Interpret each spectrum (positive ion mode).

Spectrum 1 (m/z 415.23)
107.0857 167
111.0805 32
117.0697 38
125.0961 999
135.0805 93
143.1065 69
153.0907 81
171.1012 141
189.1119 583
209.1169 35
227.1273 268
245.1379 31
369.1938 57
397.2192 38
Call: Low-mass fragments fit 171.1012 C9H15O3+, 143.1065 C8H15O2+, 135.0805 C9H11O+, 125.0961 C8H13O+, 107.0857 C8H11+. tR 230 s.

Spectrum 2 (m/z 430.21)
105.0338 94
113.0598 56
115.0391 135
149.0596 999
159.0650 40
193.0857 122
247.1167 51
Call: Low-mass fragments fit 115.0391 C5H7O3+, 113.0598 C6H9O2+. tR 230 s.

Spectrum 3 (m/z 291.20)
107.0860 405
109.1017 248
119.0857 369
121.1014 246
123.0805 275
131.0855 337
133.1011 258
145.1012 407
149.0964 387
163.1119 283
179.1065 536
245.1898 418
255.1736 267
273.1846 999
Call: No confident match or formula. tR 230 s.

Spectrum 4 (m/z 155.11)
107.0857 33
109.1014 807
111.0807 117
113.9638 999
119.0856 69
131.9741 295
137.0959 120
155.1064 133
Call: No annotation. tR 231 s.

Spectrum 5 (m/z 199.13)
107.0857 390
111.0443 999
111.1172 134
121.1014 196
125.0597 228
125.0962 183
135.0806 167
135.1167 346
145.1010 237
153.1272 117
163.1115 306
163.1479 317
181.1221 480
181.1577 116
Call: Low-mass fragments fit 125.0962 C8H13O+, 125.0597 C7H9O2+. tR 231 s.

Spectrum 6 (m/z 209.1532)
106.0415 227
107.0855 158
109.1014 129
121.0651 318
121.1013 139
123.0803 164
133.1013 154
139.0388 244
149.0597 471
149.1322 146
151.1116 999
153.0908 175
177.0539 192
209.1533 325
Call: Low-mass fragments fit 151.1116 C10H15O+, 149.1322 C11H17+, 133.1013 C10H13+, 123.0803 C8H11O+, 121.0651 C8H9O+, 109.1014 C8H13+, 107.0855 C8H11+. tR 232 s.

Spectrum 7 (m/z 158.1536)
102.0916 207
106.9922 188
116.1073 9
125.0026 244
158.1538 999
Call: Low-mass fragments fit 102.0916 C5H12NO+. tR 232 s.

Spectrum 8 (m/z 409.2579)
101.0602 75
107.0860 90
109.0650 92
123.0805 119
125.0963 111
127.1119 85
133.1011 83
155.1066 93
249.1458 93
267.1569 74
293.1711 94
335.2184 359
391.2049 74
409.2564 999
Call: Low-mass fragments fit 155.1066 C9H15O2+, 133.1011 C10H13+, 127.1119 C8H15O+, 125.0963 C8H13O+, 123.0805 C8H11O+, 109.0650 C7H9O+, 107.0860 C8H11+, 101.0602 C5H9O2+. tR 232 s.

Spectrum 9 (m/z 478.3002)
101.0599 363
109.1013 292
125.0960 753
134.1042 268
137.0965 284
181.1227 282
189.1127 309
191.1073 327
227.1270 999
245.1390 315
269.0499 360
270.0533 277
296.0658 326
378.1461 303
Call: Low-mass fragments fit 137.0965 C9H13O+, 125.0960 C8H13O+, 109.1013 C8H13+, 101.0599 C5H9O2+. tR 232 s.

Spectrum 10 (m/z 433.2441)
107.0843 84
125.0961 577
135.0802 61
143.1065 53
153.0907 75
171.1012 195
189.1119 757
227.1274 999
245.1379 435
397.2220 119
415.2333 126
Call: Probably not a sample metabolite as such: magnesium adduct ion, MgC18H39N3O5S+. Confidence 0.54. tR 233 s.

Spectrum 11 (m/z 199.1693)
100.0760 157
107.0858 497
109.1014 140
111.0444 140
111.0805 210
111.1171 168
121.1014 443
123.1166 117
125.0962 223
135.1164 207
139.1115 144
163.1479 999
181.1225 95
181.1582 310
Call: Low-mass fragments fit 139.1115 C9H15O+, 125.0962 C8H13O+, 123.1166 C9H15+, 111.1171 C8H15+, 111.0805 C7H11O+, 109.1014 C8H13+. tR 233 s.

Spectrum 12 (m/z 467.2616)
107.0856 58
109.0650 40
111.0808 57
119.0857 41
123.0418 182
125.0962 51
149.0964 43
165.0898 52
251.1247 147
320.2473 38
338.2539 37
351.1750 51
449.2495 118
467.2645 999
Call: Low-mass fragments fit 149.0964 C10H13O+, 125.0962 C8H13O+, 119.0857 C9H11+, 111.0808 C7H11O+, 109.0650 C7H9O+, 107.0856 C8H11+. tR 233 s.

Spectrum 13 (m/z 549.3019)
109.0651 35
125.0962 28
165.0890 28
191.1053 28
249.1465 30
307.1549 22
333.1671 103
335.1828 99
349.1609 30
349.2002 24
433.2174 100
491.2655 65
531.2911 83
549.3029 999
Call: Low-mass fragments fit 125.0962 C8H13O+, 109.0651 C7H9O+. tR 233 s.

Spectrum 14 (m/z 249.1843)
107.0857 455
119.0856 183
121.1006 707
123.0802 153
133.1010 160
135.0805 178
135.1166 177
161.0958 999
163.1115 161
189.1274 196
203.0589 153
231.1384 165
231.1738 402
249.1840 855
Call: Low-mass fragments fit 163.1115 C11H15O+, 135.1166 C10H15+, 135.0805 C9H11O+, 133.1010 C10H13+, 123.0802 C8H11O+, 119.0856 C9H11+, 107.0857 C8H11+. tR 234 s.

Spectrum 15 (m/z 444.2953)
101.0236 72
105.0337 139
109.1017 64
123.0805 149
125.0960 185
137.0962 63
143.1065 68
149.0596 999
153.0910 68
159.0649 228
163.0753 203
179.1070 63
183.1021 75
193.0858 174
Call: Low-mass fragments fit 153.0910 C9H13O2+, 143.1065 C8H15O2+, 137.0962 C9H13O+, 125.0960 C8H13O+, 123.0805 C8H11O+, 109.1017 C8H13+, 101.0236 C4H5O3+. tR 234 s.

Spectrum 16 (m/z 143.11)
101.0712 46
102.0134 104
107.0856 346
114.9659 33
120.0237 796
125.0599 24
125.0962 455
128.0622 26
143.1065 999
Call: No confident match or formula. tR 234 s.

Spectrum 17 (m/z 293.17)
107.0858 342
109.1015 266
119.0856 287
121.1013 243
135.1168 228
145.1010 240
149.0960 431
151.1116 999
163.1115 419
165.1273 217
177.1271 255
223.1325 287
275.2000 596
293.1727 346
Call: Low-mass fragments fit 165.1273 C11H17O+, 151.1116 C10H15O+, 149.0960 C10H13O+, 145.1010 C11H13+, 135.1168 C10H15+, 119.0856 C9H11+, 109.1015 C8H13+, 107.0858 C8H11+. tR 235 s.

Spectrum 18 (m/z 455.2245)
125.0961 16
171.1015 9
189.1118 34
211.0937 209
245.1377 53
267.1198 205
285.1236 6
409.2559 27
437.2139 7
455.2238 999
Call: Low-mass fragments fit 125.0961 C8H13O+. tR 236 s.

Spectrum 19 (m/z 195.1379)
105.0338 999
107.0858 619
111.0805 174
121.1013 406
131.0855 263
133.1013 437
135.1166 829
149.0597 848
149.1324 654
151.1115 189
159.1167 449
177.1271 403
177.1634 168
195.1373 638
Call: Low-mass fragments fit 151.1115 C10H15O+, 149.1324 C11H17+, 135.1166 C10H15+, 133.1013 C10H13+, 111.0805 C7H11O+, 107.0858 C8H11+. tR 236 s.

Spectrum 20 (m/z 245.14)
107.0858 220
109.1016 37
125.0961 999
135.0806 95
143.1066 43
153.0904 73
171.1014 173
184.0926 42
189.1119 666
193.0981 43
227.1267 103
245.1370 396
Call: Low-mass fragments fit 171.1014 C9H15O3+, 125.0961 C8H13O+, 107.0858 C8H11+. tR 236 s.

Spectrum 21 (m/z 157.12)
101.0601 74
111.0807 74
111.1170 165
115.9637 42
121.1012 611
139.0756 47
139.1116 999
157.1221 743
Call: Low-mass fragments fit 111.0807 C7H11O+. tR 236 s.

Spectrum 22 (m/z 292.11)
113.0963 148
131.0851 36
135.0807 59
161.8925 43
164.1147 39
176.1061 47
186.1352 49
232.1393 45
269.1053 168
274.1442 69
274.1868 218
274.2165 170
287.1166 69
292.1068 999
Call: Low-mass fragments fit 135.0807 C9H11O+, 131.0851 C10H11+, 113.0963 C7H13O+. tR 236 s.

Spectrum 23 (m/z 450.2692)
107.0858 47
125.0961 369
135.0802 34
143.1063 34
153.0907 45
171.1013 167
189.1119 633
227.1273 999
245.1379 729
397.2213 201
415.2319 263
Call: Low-mass fragments fit 171.1013 C9H15O3+, 125.0961 C8H13O+. tR 237 s.

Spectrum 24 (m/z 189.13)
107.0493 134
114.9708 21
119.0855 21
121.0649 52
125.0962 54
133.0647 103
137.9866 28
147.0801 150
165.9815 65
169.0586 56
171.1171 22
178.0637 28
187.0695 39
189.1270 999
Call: Not annotated. tR 238 s.

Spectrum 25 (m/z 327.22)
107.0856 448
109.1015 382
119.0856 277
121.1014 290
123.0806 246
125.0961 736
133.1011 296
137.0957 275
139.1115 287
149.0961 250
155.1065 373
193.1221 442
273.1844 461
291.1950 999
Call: Low-mass fragments fit 149.0961 C10H13O+, 139.1115 C9H15O+, 137.0957 C9H13O+, 133.1011 C10H13+, 125.0961 C8H13O+, 123.0806 C8H11O+, 119.0856 C9H11+, 109.1015 C8H13+, 107.0856 C8H11+. tR 238 s.

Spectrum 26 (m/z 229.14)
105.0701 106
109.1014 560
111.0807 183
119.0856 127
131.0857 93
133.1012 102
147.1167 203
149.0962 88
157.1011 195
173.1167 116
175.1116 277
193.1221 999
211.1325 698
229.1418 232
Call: Unknown. tR 238 s.

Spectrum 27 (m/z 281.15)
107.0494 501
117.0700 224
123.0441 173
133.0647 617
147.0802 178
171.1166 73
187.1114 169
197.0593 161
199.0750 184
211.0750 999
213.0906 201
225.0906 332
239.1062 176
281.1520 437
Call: Low-mass fragments fit 171.1166 C13H15+, 123.0441 C7H7O2+, 117.0700 C9H9+, 107.0494 C7H7O+. tR 239 s.

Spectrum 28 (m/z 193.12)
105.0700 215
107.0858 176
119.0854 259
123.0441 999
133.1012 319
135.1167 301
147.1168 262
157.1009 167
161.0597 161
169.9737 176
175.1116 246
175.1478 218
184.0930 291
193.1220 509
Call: Low-mass fragments fit 119.0854 C9H11+. tR 239 s.

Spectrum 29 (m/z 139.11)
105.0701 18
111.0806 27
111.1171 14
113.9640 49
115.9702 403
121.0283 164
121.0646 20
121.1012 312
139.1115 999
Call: Low-mass fragments fit 111.0806 C7H11O+. tR 239 s.

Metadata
Listed for the study as a whole: Homo sapiens, Felis catus
Acquired on: qExactive
Sample: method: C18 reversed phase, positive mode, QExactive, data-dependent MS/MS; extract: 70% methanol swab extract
Title: Fermentation Festival Samples GNPS
Tags: Fermentation
